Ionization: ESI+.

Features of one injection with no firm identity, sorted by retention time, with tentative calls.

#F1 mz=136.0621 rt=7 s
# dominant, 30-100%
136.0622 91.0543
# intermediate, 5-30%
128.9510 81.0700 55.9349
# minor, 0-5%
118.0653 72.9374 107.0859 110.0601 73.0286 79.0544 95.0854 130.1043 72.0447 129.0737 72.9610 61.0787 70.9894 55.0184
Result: Tentative composition C5H6N5+.

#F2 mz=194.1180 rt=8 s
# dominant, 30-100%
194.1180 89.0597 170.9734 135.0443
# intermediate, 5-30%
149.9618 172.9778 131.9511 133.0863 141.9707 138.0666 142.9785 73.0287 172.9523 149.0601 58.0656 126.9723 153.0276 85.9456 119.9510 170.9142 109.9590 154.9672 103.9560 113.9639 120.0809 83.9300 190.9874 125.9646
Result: Tentative composition C11H16NO2+. This scan alone may not settle the call.

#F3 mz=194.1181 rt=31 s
# dominant, 30-100%
194.1180 [C11H16NO2+ precursor]
# intermediate, 5-30%
96.0444 [C5H6NO+ (loss of C6H10O)] 178.0865 [C10H12NO2+ (loss of CH4)] 89.0598 176.0710 135.0443 [C8H7O2+ (loss of C3H9N)] 110.0602 [C6H8NO+ (loss of C5H8O)] 170.9731 150.0918 [C9H12NO+ (loss of C2H4O)] 149.0597 [C9H9O2+ (loss of C2H7N)] 94.0652 [C6H8N+] 188.9250
# minor, 0-5%
141.9707 107.0492 [C7H7O+ (loss of C4H9NO)] 70.0654 [C4H8N+] 120.0810 [C8H10N+ (loss of C3H6O2)] 142.9786 95.0604 138.0666 165.0647 172.9527 81.0337 [C5H5O+] 149.9616 85.0649 [C5H9O+] 58.0656 [C3H8N+] 133.0862 170.9144 148.0759 [C9H10NO+ (loss of C2H6O)]
Result: Tentative composition C11H16NO2+.

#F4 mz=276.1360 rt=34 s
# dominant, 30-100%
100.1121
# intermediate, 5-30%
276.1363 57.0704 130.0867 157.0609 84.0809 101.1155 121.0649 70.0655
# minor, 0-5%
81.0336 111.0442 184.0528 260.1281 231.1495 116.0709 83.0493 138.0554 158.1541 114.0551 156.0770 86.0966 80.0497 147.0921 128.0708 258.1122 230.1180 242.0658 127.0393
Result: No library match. Formula candidates: C12H23NO4P+, score 0.40. Fragments with one fitting formula: 157.0609 C6H9N2O3+, 130.0867 C6H12NO2+, 121.0649 C8H9O+, 100.1121 C6H14N+, 84.0809 C5H10N+, 70.0655 C4H8N+, 57.0704 C4H9+.

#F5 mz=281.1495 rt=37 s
# dominant, 30-100%
136.0761 [C8H10NO+] 72.0811 [C4H10N+]
# intermediate, 5-30%
281.1489 [C14H21N2O4+ precursor] 120.0811 [C8H10N+] 137.0794 119.0493 [C8H7O+] 182.0815 [C9H12NO3+ (loss of C5H9NO)]
# minor, 0-5%
235.1444 [C13H19N2O2+ (loss of CH2O2)] 116.0709 144.0659 264.1227 84.0809 118.0864 121.0650 236.1278 237.0869 91.0542 250.0933 165.0547 70.0655
Result: Tentatively Val-Tyr, CC(C)C(N)C(=O)NC(Cc1ccc(O)cc1)C(=O)O or a related isomer (C14H20N2O4, [M+H]+).
Ranked candidates for C14H20N2O4 [M+H]+: Val-Tyr, CC(C)C(N)C(=O)NC(Cc1ccc(O)cc1)C(=O)O (22%) | Tyrosyl-Valine, CC(C)C(NC(=O)C(N)Cc1ccc(O)cc1)C(=O)O (5%) | something else (73%)

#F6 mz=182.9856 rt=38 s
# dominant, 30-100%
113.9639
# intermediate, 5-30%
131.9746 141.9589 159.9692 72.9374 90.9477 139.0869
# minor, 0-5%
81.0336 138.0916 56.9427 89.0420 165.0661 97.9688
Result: Reads as inorganic or metal-containing ion.

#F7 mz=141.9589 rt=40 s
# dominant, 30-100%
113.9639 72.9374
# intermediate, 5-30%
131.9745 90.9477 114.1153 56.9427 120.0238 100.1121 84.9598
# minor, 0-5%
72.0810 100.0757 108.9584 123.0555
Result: Reads as inorganic or metal-containing ion.

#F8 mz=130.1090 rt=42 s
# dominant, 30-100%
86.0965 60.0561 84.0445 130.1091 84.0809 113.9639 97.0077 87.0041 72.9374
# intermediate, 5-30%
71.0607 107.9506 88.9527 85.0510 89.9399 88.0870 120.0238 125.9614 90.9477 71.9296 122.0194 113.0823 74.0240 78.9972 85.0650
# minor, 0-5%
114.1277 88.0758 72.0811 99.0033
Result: Likely formula C4H11N5 ([M+H]+, ion C4H12N5+). Some main peaks are unassigned, so the spectrum may be mixed.

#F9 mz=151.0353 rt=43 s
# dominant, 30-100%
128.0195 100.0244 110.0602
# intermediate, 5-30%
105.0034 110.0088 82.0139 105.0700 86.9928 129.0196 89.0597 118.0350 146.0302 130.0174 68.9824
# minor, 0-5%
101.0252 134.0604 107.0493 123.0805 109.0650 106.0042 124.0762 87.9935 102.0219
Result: Reads as magnesium adduct ion (MgC5H7N2O2+). This scan alone may not settle the call.

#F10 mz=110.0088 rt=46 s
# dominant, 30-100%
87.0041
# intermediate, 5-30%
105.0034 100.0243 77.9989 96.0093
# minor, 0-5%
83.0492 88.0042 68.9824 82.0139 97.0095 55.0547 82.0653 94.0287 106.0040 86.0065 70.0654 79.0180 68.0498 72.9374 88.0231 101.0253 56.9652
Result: Reads as magnesium adduct ion (MgC3H4NO2+).

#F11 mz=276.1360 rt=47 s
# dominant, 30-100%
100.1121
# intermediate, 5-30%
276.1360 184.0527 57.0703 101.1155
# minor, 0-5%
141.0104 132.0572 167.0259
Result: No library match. Formula candidates: C12H23NO4P+, score 0.60. Assuming C12H23NO4P+: assigned ions: 100.1121 C6H14N+, 57.0703 C4H9+.

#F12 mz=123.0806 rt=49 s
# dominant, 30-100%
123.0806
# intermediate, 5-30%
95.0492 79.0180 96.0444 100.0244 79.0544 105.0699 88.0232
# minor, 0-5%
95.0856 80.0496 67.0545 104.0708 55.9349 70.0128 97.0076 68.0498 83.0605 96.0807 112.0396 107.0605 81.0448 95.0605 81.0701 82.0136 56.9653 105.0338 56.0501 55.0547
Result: Likely formula C8H10O ([M+H]+, ion C8H11O+).

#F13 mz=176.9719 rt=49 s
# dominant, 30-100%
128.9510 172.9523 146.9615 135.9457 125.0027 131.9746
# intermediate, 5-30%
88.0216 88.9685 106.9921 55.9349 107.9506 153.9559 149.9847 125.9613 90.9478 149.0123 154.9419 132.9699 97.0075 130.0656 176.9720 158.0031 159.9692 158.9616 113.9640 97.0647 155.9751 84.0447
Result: Reads as inorganic or metal-containing ion.

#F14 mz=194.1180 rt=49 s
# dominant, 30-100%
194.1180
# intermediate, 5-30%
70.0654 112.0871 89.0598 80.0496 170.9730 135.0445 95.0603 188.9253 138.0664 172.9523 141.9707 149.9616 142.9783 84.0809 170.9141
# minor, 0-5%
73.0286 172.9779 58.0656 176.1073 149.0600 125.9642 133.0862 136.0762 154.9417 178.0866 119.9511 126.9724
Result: Tentative composition C11H16NO2+. This scan alone may not settle the call.

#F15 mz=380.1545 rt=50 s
# dominant, 30-100%
109.0286 [C6H5O2+] 111.0441 [C6H7O2+] 127.0393 [C6H7O3+]
# intermediate, 5-30%
253.0705 [C12H13O6+] 81.0336 [C5H5O+] 70.0655 85.0285 [C4H5O2+] 83.0493 [C5H7O+] 103.0391 [C4H7O3+] 201.0763 [C9H13O5+] 97.0285 [C5H5O2+] 110.0319 99.0440 [C5H7O2+] 69.0339 [C4H5O+] 95.0491 [C6H7O+] 129.0550 [C6H9O3+] 123.0444 [C7H7O2+] 207.0658 [C11H11O4+] 271.0809 [C12H15O7+]
# minor, 0-5%
279.1338 57.0340 [C3H5O+] 138.0542 223.1834 289.8264 250.1239 168.9599 134.0434 207.1130
Result: Tentative composition C15H26NO10+.
Ranked candidates for C15H22O10 [M+NH4]+: COC1(C)OC2OC(COC(C)=O)C(OC(C)=O)C(OC(C)=O)C2O1 (14%) | COC1C(OC(C)=O)OC(COC(C)=O)C(OC(C)=O)C1OC(C)=O (6%) | COC1OC(COC(C)=O)C(OC(C)=O)C(OC(C)=O)C1OC(C)=O (4%) | something else (76%)

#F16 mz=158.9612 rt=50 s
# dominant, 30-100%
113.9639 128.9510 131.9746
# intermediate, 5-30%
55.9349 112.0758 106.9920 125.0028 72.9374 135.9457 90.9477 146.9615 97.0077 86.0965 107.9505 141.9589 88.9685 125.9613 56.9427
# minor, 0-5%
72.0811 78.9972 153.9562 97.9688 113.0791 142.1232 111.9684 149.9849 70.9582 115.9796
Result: Reads as inorganic or metal-containing ion.

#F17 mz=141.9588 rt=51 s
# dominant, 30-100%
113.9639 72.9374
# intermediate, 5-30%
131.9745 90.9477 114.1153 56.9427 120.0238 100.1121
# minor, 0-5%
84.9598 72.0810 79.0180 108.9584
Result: Reads as inorganic or metal-containing ion.

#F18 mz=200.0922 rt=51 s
# dominant, 30-100%
165.0548 [C9H9O3+ (loss of H2O + NH3)] 183.0656 [C9H11O4+ (loss of NH3)] 137.0602 [C8H9O2+ (loss of CH5NO2)] 128.9510
# intermediate, 5-30%
123.0443 [C7H7O2+ (loss of C2H7NO2)] 182.0817 [C9H12NO3+ (loss of H2O)] 131.9745 109.0287 [C6H5O2+ (loss of C3H9NO2)] 200.0923 [C9H14NO4+ precursor] 156.1020 [C8H14NO2+ (loss of CO2)] 127.0393 [C6H7O3+ (loss of C3H7NO)] 154.0866 [C8H12NO2+ (loss of CH2O2)] 159.9692 155.0704 [C8H11O3+ (loss of CH3NO)] 109.0650 [C7H9O+ (loss of C2H5NO3)] 135.9455 146.9615 95.0492 [C6H7O+] 58.0656 158.9611 166.0582 115.9796 149.9851 184.0691 112.0759 113.0599 [C6H9O2+ (loss of C3H5NO2)] 119.0857 111.0806 [C7H11O+ (loss of C2H3NO3)]
Result: Tentative composition C9H14NO4+.

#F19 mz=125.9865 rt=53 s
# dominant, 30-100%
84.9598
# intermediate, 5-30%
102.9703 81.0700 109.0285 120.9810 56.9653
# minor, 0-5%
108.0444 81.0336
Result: Reads as calcium adduct ion (CaC3H4NO2+).
